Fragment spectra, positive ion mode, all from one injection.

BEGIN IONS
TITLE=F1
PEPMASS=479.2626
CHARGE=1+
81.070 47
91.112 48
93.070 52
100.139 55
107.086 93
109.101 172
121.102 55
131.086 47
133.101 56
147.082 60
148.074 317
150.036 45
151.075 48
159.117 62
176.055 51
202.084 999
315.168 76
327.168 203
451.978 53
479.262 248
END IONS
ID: Small ions: 159.117 C12H15+, 133.101 C10H13+, 121.102 C9H13+, 109.101 C8H13+, 107.086 C8H11+, 93.070 C7H9+. No formula scored well. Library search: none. It comes off at 262 s.

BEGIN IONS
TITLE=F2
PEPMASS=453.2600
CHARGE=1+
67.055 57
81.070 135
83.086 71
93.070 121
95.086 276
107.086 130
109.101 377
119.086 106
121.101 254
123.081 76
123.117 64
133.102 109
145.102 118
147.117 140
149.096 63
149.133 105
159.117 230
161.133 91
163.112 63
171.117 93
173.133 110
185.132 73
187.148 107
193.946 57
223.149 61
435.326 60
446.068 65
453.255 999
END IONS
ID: Small ions: 173.133 C13H17+, 171.117 C13H15+, 163.112 C11H15O+, 161.133 C12H17+, 159.117 C12H15+, 149.133 C11H17+, 147.117 C11H15+, 145.102 C11H13+, 133.102 C10H13+, 123.117 C9H15+, 123.081 C8H11O+, 121.101 C9H13+, 119.086 C9H11+, 109.101 C8H13+, 107.086 C8H11+, 95.086 C7H11+, 93.070 C7H9+, 83.086 C6H11+, 81.070 C6H9+, 67.055 C5H7+. Ranked ion formulas (unconfirmed): C21H42O8P+, score 0.11. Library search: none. It comes off at 263 s.

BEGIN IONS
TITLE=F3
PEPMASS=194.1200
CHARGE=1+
58.066 186 C3H8N+
69.070 15
70.942 12
71.952 177
81.070 48 C6H9+
93.070 23
95.086 18
107.049 35 C7H7O+
107.086 18
111.968 94
112.967 18
112.979 75
119.086 13
121.101 12
129.979 23
130.989 80
133.102 22
135.044 614 C8H7O2+
135.117 45 C10H15+
136.048 17
147.117 62
149.132 15
159.117 12
165.070 18
177.128 12
179.086 19
180.094 37
194.118 999 C11H16NO2+ (precursor)
END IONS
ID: Ion C11H16NO2+, likely [M+H]+ of C11H15NO2; structure open. Confidence 0.83. It comes off at 263 s.

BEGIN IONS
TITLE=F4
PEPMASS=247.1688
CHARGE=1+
64.886 73
69.070 94 C5H9+
91.054 101 C7H7+
93.070 72 C7H9+
105.070 108 C8H9+
107.086 88 C8H11+
119.085 133 C9H11+
122.097 330
124.087 433
129.071 65 C10H9+
131.085 107 C10H11+
133.102 113 C10H13+
135.081 140 C9H11O+
135.834 65
145.102 142 C11H13+
159.117 129 C12H15+
159.133 68
163.113 68 C11H15O+
173.133 102 C13H17+
187.149 388 C14H19+
201.127 77 C14H17O+
201.164 289 C15H21+
211.150 145
219.176 68
229.160 155 C16H21O+
247.170 999 C16H23O2+ (precursor)
END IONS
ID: Ion formula C16H23O2+; adduct and structure open. Confidence 0.98. It comes off at 263 s.

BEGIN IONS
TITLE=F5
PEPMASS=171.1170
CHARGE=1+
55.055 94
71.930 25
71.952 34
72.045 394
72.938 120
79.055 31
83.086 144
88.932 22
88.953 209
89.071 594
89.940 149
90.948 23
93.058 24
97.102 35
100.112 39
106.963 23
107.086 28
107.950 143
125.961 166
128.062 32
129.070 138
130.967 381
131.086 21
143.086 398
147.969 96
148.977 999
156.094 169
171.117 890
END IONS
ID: Ion formula C13H15+; adduct and structure open. A better scan would help confirm this. Some main peaks are unassigned, so the spectrum may be mixed. It comes off at 264 s.

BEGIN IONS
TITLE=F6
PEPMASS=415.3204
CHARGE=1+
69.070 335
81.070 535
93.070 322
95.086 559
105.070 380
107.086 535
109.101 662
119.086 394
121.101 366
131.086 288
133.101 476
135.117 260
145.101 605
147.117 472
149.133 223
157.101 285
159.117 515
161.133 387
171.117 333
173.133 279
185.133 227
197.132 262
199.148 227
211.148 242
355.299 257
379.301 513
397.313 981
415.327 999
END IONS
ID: Precursor loses 2 H2O to 379.301, C2H4O2 to 355.299. Small ions: 173.133 C13H17+, 171.117 C13H15+, 161.133 C12H17+, 159.117 C12H15+, 157.101 C12H13+, 149.133 C11H17+, 147.117 C11H15+, 145.101 C11H13+, 135.117 C10H15+, 133.101 C10H13+, 131.086 C10H11+, 121.101 C9H13+, 119.086 C9H11+, 109.101 C8H13+, 107.086 C8H11+, 105.070 C8H9+, 95.086 C7H11+, 93.070 C7H9+, 81.070 C6H9+, 69.070 C5H9+. No formula scored well. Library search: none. It comes off at 264 s.

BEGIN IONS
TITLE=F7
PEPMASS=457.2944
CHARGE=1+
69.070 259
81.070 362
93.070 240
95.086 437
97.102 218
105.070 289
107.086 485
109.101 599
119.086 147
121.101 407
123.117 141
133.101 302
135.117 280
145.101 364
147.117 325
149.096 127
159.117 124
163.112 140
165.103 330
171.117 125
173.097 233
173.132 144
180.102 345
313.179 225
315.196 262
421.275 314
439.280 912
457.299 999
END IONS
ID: Precursor loses 2 H2O to 421.275. Small ions: 173.132 C13H17+, 171.117 C13H15+, 165.103 C9H13N2O+, 163.112 C11H15O+, 159.117 C12H15+, 149.096 C10H13O+, 147.117 C11H15+, 145.101 C11H13+, 135.117 C10H15+, 133.101 C10H13+, 123.117 C9H15+, 121.101 C9H13+, 119.086 C9H11+, 109.101 C8H13+, 107.086 C8H11+, 105.070 C8H9+, 97.102 C7H13+, 95.086 C7H11+, 93.070 C7H9+, 81.070 C6H9+, 69.070 C5H9+. No formula scored well. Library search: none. It comes off at 264 s.

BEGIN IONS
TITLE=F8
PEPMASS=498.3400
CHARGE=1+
81.070 107 C6H9+
93.070 120 C7H9+
95.086 155 C7H11+
107.086 234 C8H11+
119.086 179 C9H11+
121.102 112 C9H13+
143.086 110 C11H11+
145.102 113 C11H13+
147.117 147 C11H15+
157.101 105 C12H13+
159.117 135 C12H15+
175.112 99 C12H15O+
177.128 129 C12H17O+
227.143 113 C16H19O+
231.141 89
247.170 116 C16H23O2+
267.176 355 C19H23O+
283.172 89
374.299 109
391.264 717
409.274 999 C27H37O3+
427.284 677 C27H39O4+
428.291 122
445.295 779 C27H41O5+
481.294 98
END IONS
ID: Ion C27H48NO7+, likely [M+NH4]+ of C27H44O7; structure open. Confidence 0.85. It comes off at 265 s.
Ranked candidates for C27H44O7 [M+NH4]+: CC(C)CC1(O)CC(C)C2C1C(=O)C1C3C(O)C(O)C4CC(O)C(O)C(O)C4(C)C3CCC12C (0.19); something else (0.81)

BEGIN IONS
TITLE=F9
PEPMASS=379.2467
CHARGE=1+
81.070 932 C6H9+
83.086 257 C6H11+
93.070 298 C7H9+
95.086 689 C7H11+
105.070 249 C8H9+
107.086 689 C8H11+
109.101 747 C8H13+
119.086 306 C9H11+
121.101 636 C9H13+
133.102 279 C10H13+
143.086 332 C11H11+
145.102 370 C11H13+
147.117 251 C11H15+
157.101 272 C12H13+
159.118 802 C12H15+
171.117 631 C13H15+
173.133 244 C13H17+
185.133 368 C14H17+
197.133 343 C15H17+
211.148 628
253.195 306 C19H25+
269.189 236 C19H25O+
297.221 726 C21H29O+
315.230 554
337.180 324
361.238 618 C22H33O4+
361.288 364
379.252 999 C22H35O5+ (precursor)
END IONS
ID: Tentative composition C22H35O5+. Confidence 0.84. It comes off at 267 s.

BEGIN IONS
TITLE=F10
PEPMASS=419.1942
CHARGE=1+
81.070 32
93.070 29
95.086 38 C7H11+
105.070 22
107.086 39 C8H11+
109.101 64 C8H13+
119.086 32
121.102 26
123.117 21
133.101 35
145.101 26
147.066 70 C6H11O4+
147.117 24
148.074 63 C7H11NNaO+
157.101 24
159.116 19
188.068 87 C9H11NNaO2+
189.076 20
294.110 539 C16H17NNaO3+
295.115 69
313.152 924 C16H22N2NaO3+
314.156 77
355.227 23
365.248 36
383.261 58
400.320 21
401.230 75
419.195 999 C23H28N2NaO4+ (precursor)
END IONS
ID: Ion C23H28N2NaO4+, likely [M+Na]+ of C23H28N2O4; structure open. A better scan would help confirm this. Confidence 0.75. It comes off at 268 s.

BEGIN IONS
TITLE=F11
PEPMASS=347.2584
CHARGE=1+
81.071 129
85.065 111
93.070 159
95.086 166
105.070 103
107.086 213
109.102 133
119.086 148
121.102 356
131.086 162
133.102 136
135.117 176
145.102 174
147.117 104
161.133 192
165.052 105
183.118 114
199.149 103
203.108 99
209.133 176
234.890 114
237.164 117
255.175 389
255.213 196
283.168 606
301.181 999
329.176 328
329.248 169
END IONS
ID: Tentative composition C22H35O3+. It comes off at 270 s.

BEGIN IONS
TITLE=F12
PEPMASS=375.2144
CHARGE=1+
81.070 94 C6H9+
93.070 60 C7H9+
95.086 79 C7H11+
99.044 59 C5H7O2+
101.060 54 C5H9O2+
105.070 56 C8H9+
107.086 84 C8H11+
109.101 81 C8H13+
119.086 65 C9H11+
121.102 76 C9H13+
133.101 95 C10H13+
135.117 87 C10H15+
145.102 69 C11H13+
146.105 50
147.117 90 C11H15+
148.121 78
159.117 158 C12H15+
160.121 135
161.133 110 C12H17+
162.136 103
173.133 82 C13H17+
174.136 67
320.246 50
338.256 121
356.267 528
357.204 291 C20H30NaO4+
357.273 139
375.215 999 C20H32NaO5+ (precursor)
END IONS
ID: Ion C20H32NaO5+, likely [M+Na]+ of C20H32O5; structure open. Confidence 0.85. It comes off at 271 s.
Ranked candidates for C20H32O5 [M+Na]+: CC12CCC3C(CC(O)C4(O)CC(O)CCC34C)C1CCC2C(=O)O (0.07); CC12CCC(O)CC1CCC1C2CC(O)C2(C)C(C(=O)O)CCC12O (0.04); something else (0.89)

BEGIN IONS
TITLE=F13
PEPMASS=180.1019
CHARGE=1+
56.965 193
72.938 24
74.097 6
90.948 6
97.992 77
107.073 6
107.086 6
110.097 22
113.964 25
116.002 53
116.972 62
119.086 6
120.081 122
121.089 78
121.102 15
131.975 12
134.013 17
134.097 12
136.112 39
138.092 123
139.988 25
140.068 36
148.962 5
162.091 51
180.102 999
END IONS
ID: Ion formula C10H14NO2+; adduct and structure open. It comes off at 272 s.

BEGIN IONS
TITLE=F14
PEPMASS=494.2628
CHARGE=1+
81.070 77 C6H9+
95.086 77 C7H11+
107.085 72 C8H11+
120.066 212 C4H10NO3+
133.100 54 C10H13+
148.073 111 C7H11NNaO+
165.127 58
202.084 999 C10H13NNaO2+
315.165 104
327.168 479 C17H24N2NaO3+
389.376 61
END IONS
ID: Tentative composition C26H37N3NaO5+. Another ion of the same compound would help confirm this. Confidence 0.71. It comes off at 273 s.

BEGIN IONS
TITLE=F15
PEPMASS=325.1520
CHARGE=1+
59.037 19
67.004 17
71.086 20 C5H11+
81.070 122 C6H9+
93.070 84 C7H9+
95.086 35 C7H11+
97.065 116 C6H9O+
119.086 36 C9H11+
121.101 25 C9H13+
123.081 52 C8H11O+
127.031 21
131.086 35 C10H11+
151.076 107 C9H11O2+
157.101 40 C12H13+
204.876 23
261.185 36
289.179 44
303.089 79
306.231 24
307.242 29
325.152 999 C17H22N2NaO3+ (precursor)
END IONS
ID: Tentatively CCC1=C(C)C(=O)NC1=Cc1[nH]c(C)c(CCC(=O)O)c1C or a related isomer (C17H22N2O3, [M+Na]+). Likely class: Tetrapyrroles and derivatives. Another ion of the same compound would help confirm this. Confidence 0.51. It comes off at 273 s.

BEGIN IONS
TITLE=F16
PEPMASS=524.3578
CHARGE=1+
80.936 69
95.086 78 C7H11+
147.117 74 C11H15+
159.117 140 C12H15+
433.139 69
453.300 999 C29H41O4+
454.306 114
471.310 139 C29H43O5+
END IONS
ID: Ion C29H50NO7+, likely [M+NH4]+ of C29H46O7; structure open. Likely class: Steroids and steroid derivatives. Confidence 0.86. It comes off at 273 s.
Ranked candidates for C29H46O7 [M+NH4]+: CC(CCC(=O)OC1CCCOC1=O)C1CCC2C3C(O)CC4CC(O)CCC4(C)C3CC(O)C12C (in silico) (0.07); COC(=O)CCC(C)C1CCC2C3C(O)CC4CC(O)C(C(C)=O)C(C(C)=O)C4(C)C3CC(O)C12C (0.04); CC(CCC(=O)OC1CCOC(=O)C1)C1CCC2C3C(O)CC4CC(O)CCC4(C)C3CC(O)C12C (in silico) (0.03); something else (0.86)

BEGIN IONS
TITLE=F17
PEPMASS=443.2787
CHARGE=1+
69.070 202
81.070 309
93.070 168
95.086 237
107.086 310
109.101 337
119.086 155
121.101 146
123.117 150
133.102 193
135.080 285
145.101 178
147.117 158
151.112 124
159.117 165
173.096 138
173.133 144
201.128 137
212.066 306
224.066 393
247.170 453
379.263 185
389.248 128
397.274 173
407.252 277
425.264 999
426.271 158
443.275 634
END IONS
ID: Precursor loses CH2O2 to 397.274, 3 H2O to 389.248, CH2O2 + H2O to 379.263. Small ions: 173.133 C13H17+, 159.117 C12H15+, 151.112 C10H15O+, 147.117 C11H15+, 145.101 C11H13+, 133.102 C10H13+, 123.117 C9H15+, 121.101 C9H13+, 119.086 C9H11+, 109.101 C8H13+, 107.086 C8H11+, 95.086 C7H11+, 93.070 C7H9+, 81.070 C6H9+, 69.070 C5H9+. No formula scored well. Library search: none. It comes off at 274 s.

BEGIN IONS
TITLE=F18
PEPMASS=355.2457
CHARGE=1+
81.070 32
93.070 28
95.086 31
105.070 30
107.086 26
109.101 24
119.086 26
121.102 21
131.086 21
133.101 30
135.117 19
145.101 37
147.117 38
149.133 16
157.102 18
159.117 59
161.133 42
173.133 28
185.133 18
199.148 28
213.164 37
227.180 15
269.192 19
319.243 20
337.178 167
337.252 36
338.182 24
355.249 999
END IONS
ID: Small ions: 173.133 C13H17+, 161.133 C12H17+, 159.117 C12H15+, 157.102 C12H13+, 149.133 C11H17+, 147.117 C11H15+, 145.101 C11H13+, 135.117 C10H15+, 133.101 C10H13+, 131.086 C10H11+, 121.102 C9H13+, 119.086 C9H11+, 109.101 C8H13+, 107.086 C8H11+, 105.070 C8H9+, 95.086 C7H11+, 93.070 C7H9+, 81.070 C6H9+. No formula scored well. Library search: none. It comes off at 275 s.

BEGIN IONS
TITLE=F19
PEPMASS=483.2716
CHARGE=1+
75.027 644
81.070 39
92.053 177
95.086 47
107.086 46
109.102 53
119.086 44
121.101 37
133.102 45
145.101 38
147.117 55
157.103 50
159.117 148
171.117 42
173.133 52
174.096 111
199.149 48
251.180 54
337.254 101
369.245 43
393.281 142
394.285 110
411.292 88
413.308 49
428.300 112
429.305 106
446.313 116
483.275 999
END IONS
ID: Tentative composition C22H44O9P+. This spectrum alone may not be enough to confirm it. It comes off at 275 s.

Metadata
Organism: Rattus norvegicus
Instrument: Q Exactive
Preparation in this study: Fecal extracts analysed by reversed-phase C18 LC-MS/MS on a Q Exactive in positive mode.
Sample metadata: treatment: control diet; setting: normal light-dark cycle; material: feces
Study: ONR Primary - Rat - fecal
Accession: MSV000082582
